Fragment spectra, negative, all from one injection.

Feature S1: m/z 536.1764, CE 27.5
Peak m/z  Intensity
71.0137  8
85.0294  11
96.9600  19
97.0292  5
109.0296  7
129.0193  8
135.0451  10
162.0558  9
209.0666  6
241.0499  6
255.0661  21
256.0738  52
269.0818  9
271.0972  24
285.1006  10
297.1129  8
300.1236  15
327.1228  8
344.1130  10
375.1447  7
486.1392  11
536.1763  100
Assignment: Low-mass fragments fit 109.0296 C6H5O2-, 97.0292 C5H5O2-, 85.0294 C4H5O2-, 71.0137 C3H3O2-. Formula: undetermined. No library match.

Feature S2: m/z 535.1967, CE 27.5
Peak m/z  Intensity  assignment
59.0137  6  C2H3O2-
78.9589  8
96.9600  9
117.0347  4  C8H5O-
132.0217  4
133.0294  11  C8H5O2-
134.0373  55  C8H6O2-•
135.0453  18  C8H7O2-
137.0245  7  C7H5O3-
147.0448  3  C9H7O2-
149.0608  5  C9H9O2-
152.9959  14
160.0164  14
161.0245  9  C9H5O3-
175.0398  8  C10H7O3-
178.0270  4
179.0349  14  C9H7O4-
193.0504  26  C10H9O4-
330.2068  5
331.1915  5
520.1736  4
535.1961  100  precursor
Assignment: [M-H]- of C30H32O9; a weak lead is 9-O-Feruloyllariciresinol, COc1cc(C=CC(=O)OCC2C(Cc3ccc(O)c(OC)c3)COC2c2ccc(O)c(OC)c2)ccc1O or something close to it. Estimated probability 0.51.
Ranked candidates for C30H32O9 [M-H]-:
- 9-O-Feruloyllariciresinol, COc1cc(C=CC(=O)OCC2C(Cc3ccc(O)c(OC)c3)COC2c2ccc(O)c(OC)c2)ccc1O, p=25%
- COc1cc(C=CC(=O)OCC2C(CO)Cc3cc(OC)c(O)cc3C2c2ccc(O)c(OC)c2)ccc1O, p=5%
- other, p=70%

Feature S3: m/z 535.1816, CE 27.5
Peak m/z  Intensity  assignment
59.0137  29  C2H3O2-
71.0138  15  C3H3O2-
89.0244  16  C3H5O3-
96.9600  12
108.0217  24  C6H4O2-•
123.0452  19  C7H7O2-
147.0451  38  C9H7O2-
150.0322  16  C8H6O3-•
159.0450  14  C10H7O2-
160.0528  21  C10H8O2-•
162.0321  15  C9H6O3-•
164.0478  13  C9H8O3-•
175.0763  23  C11H11O2-
177.0556  23  C10H9O3-
178.0270  21  C9H6O4-•
193.0504  35  C10H9O4-
268.0734  17
283.0975  23  C17H15O4-
298.1209  12  C18H18O4-•
329.1390  86  C19H21O5-
373.1284  26
535.1810  100  precursor
Assignment: Best ion formula, uncertain: C26H31O12-. Estimated probability 0.83.

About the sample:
Organism listed for the study: Bassia scoparia
MS platform: Q Exactive
Project: Reference metabolome of Bassia scoparia, several tissues, redundant spectra removed
